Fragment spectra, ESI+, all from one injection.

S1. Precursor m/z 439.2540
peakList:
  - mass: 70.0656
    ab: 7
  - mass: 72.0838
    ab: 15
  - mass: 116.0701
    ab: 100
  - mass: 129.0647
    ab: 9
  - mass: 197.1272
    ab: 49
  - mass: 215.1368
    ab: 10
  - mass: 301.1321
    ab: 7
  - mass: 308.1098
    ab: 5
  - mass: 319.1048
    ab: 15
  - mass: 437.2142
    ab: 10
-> C21H35N4O6+; most likely C21H34N4O6 as [M+H]+. No structure assigned. (p = 0.89). RT 3.4 min.
Ranked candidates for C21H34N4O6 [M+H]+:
- 0.08 CCC(C)C(NC(=O)C1CCC(=O)N1)C(=O)NC(C(=O)N1CCCC1C(=O)O)C(C)C (in silico)
- 0.03 CC(C)CC(NC(=O)C1CCC(=O)N1)C(=O)NC(C(=O)N1CCCC1C(=O)O)C(C)C (in silico)
- 0.89 something else

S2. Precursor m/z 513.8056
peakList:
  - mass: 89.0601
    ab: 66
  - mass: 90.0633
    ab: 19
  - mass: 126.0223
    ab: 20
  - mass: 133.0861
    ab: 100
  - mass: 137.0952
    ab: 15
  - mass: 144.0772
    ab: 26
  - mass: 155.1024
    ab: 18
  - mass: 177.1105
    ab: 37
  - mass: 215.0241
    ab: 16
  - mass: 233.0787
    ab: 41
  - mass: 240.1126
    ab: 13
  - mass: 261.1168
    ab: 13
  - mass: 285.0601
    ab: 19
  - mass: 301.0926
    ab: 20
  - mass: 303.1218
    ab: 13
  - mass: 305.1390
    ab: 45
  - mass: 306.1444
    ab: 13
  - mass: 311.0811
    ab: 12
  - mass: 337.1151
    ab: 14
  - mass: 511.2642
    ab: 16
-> Fragments with one fitting formula: 133.0861 C6H13O3+, 89.0601 C4H9O2+. No confident formula. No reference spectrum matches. RT 3.9 min.

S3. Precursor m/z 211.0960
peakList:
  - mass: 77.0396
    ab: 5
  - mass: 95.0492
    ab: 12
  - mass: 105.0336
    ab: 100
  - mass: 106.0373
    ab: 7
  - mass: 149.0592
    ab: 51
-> Peaks explained: 149.0592 C9H9O2+, 105.0336 C7H5O+, 95.0492 C6H7O+. [M+H]+ of C11H14O4, probably 2-(2-Hydroxyethoxy)ethyl benzoate, O=C(OCCOCCO)c1ccccc1. (p = 0.75). RT 4.1 min.
Ranked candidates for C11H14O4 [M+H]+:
- 0.75 2-(2-Hydroxyethoxy)ethyl benzoate, O=C(OCCOCCO)c1ccccc1
- 0.25 something else

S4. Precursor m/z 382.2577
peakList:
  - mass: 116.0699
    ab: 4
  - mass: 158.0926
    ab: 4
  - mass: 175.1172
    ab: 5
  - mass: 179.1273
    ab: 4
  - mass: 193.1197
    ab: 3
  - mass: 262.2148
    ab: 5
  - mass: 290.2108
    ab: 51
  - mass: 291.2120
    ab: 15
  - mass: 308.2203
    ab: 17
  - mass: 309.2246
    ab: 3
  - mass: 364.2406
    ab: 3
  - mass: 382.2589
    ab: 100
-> C21H36NO5+; most likely C21H35NO5 as [M+H]+. No structure assigned. (p = 0.86). RT 4.1 min.

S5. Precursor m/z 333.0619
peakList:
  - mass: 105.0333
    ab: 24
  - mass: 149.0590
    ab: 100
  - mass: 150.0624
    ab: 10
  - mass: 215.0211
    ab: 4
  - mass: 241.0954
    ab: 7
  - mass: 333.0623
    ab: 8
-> [M+Na]+ of C12H14N4O4S, probably Sulfadimethoxine, COc1cc(NS(=O)(=O)c2ccc(N)cc2)nc(OC)n1. Likely class: Benzene and substituted derivatives. This ion alone may not settle the call. (p = 0.74). RT 3.9 min.

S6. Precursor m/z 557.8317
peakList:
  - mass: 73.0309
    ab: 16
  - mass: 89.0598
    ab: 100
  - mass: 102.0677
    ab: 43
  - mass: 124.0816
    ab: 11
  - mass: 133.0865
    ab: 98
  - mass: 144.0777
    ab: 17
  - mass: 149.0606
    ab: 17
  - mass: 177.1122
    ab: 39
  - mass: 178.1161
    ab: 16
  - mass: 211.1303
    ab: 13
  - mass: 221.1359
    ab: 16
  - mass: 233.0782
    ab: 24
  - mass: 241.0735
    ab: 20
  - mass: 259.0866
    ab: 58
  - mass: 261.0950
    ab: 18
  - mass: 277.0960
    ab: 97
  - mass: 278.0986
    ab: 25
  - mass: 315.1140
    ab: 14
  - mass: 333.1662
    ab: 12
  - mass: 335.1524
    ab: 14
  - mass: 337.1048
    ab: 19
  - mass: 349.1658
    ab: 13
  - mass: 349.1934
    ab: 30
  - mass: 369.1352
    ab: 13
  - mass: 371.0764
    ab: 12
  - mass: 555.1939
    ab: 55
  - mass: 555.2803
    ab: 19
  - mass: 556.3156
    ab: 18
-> Fragments with one fitting formula: 133.0865 C6H13O3+, 89.0598 C4H9O2+. No confident formula. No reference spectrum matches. RT 4.0 min.

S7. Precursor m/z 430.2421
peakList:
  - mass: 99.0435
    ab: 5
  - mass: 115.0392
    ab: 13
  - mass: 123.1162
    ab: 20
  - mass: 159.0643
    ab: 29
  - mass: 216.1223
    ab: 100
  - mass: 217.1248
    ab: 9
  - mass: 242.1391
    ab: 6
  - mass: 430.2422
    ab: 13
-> [M+H]+ of C21H35NO8, probably COC(=O)CCC(=O)OCCN1C(C)(C)CC(OC(=O)CCC(=O)OC)CC1(C)C. Likely class: Carboxylic acids and derivatives. (p = 0.78). RT 3.4 min.
Ranked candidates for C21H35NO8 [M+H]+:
- 0.78 COC(=O)CCC(=O)OCCN1C(C)(C)CC(OC(=O)CCC(=O)OC)CC1(C)C
- 0.22 something else

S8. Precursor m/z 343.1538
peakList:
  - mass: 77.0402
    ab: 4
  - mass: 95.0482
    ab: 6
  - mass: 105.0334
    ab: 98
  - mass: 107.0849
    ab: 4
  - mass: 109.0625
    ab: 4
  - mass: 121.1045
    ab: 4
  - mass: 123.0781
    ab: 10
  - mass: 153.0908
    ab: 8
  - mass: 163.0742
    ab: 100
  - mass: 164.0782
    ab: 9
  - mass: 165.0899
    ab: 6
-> [M+H]+ of C20H22O5; best candidate, uncertain: Di(propylene glycol) dibenzoate, CC(COCC(C)OC(=O)c1ccccc1)OC(=O)c1ccccc1. Likely class: Benzene and substituted derivatives. (p = 0.58). RT 4.2 min.
Ranked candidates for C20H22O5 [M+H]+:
- 0.58 Di(propylene glycol) dibenzoate, CC(COCC(C)OC(=O)c1ccccc1)OC(=O)c1ccccc1
- 0.11 2-(2-benzoyloxypropoxy)propyl benzoate, CC(COC(=O)c1ccccc1)OCC(C)OC(=O)c1ccccc1
- 0.10 3-(3-benzoyloxypropoxy)propyl benzoate, O=C(OCCCOCCCOC(=O)c1ccccc1)c1ccccc1
- 0.09 2-(1-benzoyloxypropan-2-yloxy)propyl benzoate, CC(COC(=O)c1ccccc1)OC(C)COC(=O)c1ccccc1
- 0.12 something else

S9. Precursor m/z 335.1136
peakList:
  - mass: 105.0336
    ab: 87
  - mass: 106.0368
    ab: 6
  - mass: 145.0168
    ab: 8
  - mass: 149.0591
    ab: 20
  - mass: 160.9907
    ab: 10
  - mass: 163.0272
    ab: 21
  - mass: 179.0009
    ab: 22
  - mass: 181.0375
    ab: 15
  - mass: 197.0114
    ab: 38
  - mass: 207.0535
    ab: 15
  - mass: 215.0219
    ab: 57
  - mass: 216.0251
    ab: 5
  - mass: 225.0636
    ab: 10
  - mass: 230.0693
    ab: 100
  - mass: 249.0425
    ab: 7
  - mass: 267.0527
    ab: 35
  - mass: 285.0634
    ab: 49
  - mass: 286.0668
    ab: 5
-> Reads as metal adduct ion. (p = 0.66). RT 3.7 min.

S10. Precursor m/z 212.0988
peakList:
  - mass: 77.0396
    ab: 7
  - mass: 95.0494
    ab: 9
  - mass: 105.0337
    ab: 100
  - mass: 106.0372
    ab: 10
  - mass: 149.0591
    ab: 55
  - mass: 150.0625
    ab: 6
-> [M+H]+ of C11H14O4; best candidate, uncertain: 2-(2-Hydroxyethoxy)ethyl benzoate, O=C(OCCOCCO)c1ccccc1. The selected precursor is its M+1 isotope peak. (p = 0.66). RT 3.7 min.

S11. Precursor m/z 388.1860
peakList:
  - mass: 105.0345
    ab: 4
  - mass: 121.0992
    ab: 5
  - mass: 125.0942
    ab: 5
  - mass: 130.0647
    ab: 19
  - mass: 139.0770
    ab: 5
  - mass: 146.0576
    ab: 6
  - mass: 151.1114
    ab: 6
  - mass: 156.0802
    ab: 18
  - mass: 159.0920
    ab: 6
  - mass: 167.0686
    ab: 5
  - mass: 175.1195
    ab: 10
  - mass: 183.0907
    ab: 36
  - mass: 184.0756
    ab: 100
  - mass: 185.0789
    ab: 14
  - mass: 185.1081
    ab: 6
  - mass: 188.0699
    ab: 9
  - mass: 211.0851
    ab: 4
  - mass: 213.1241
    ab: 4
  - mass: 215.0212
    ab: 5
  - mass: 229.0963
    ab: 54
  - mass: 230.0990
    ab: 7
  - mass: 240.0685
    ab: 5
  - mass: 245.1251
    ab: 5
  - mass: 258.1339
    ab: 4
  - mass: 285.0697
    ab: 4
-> Fragments with one fitting formula: 156.0802 C11H10N+, 130.0647 C9H8N+. Formula candidates: C20H26N3O5+ 0.50. Top candidate: [M+H]+ of C20H25N3O5. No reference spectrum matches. RT 4.1 min.

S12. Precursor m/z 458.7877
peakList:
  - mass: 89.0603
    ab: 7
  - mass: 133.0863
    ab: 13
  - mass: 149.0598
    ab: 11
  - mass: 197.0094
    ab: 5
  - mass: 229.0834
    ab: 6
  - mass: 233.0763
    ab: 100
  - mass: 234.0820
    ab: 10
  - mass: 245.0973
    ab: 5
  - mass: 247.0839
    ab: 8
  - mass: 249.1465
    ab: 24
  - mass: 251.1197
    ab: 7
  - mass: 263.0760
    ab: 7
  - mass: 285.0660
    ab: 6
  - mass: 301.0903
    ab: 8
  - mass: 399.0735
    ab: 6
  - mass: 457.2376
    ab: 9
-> Fragments with one fitting formula: 133.0863 C6H13O3+, 89.0603 C4H9O2+. No confident formula. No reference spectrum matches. RT 3.9 min.

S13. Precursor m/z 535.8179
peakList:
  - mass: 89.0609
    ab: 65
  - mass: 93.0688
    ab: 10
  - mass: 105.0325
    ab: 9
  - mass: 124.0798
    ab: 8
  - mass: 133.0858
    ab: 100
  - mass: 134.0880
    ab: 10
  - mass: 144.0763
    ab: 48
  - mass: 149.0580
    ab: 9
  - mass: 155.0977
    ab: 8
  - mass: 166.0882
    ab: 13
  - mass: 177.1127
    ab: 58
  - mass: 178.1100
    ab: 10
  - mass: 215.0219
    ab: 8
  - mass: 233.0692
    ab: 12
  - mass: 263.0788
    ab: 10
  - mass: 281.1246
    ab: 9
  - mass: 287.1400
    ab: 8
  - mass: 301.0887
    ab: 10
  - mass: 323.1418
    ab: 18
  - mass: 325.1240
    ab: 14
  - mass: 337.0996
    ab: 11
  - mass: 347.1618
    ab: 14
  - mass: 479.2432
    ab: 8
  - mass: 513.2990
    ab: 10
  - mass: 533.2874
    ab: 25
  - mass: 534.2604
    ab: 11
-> Fragments with one fitting formula: 133.0858 C6H13O3+, 93.0688 C7H9+. No confident formula. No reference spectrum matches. RT 4.0 min.

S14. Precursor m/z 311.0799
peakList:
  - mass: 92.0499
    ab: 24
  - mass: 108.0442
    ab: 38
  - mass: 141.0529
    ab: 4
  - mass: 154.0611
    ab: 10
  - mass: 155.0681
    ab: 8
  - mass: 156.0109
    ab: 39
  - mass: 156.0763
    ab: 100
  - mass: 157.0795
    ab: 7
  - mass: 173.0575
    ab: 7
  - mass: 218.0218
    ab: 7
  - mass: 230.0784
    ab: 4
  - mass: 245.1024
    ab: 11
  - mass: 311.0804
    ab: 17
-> [M+H]+ of C12H14N4O4S, probably Sulfadimethoxine, COc1cc(NS(=O)(=O)c2ccc(N)cc2)nc(OC)n1. Likely class: Benzene and substituted derivatives. (p = 0.79). RT 3.9 min.
Ranked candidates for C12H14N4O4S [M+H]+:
- 0.79 Sulfadimethoxine, COc1cc(NS(=O)(=O)c2ccc(N)cc2)nc(OC)n1
- 0.09 sulphamoprine, COc1cc(OC)nc(NS(=O)(=O)c2ccc(N)cc2)n1
- 0.05 Sulfadoxine, COc1ncnc(NS(=O)(=O)c2ccc(N)cc2)c1OC
- 0.07 something else

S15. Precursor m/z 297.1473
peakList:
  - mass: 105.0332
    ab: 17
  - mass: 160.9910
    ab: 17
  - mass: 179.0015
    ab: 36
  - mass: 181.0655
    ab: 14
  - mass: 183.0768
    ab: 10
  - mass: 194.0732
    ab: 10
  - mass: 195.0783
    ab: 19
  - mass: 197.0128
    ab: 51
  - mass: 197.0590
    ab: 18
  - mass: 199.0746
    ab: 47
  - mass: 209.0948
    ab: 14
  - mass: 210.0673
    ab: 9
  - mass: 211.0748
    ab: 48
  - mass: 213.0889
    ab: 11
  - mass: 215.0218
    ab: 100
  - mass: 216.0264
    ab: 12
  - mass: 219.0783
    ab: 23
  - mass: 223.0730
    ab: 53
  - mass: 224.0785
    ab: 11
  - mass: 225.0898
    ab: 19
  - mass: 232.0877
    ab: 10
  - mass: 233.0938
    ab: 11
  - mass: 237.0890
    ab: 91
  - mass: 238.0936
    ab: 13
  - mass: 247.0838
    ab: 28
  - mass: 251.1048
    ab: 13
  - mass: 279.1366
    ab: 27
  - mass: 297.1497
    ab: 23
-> Mass differences fit H2O to 279.1366, C2H6O to 251.1048. The ion is C19H21O3+. This scan alone may not settle the call. RT 3.8 min.

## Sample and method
Sample origin: Homo sapiens
Mass spectrometer: maXis
Preparation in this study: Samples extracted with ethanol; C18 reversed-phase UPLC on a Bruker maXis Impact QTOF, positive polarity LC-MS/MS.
Method: C18 RP-UPLC maXis Impact positive mode
Material: feces
Clinical group: healthy late preterm infant
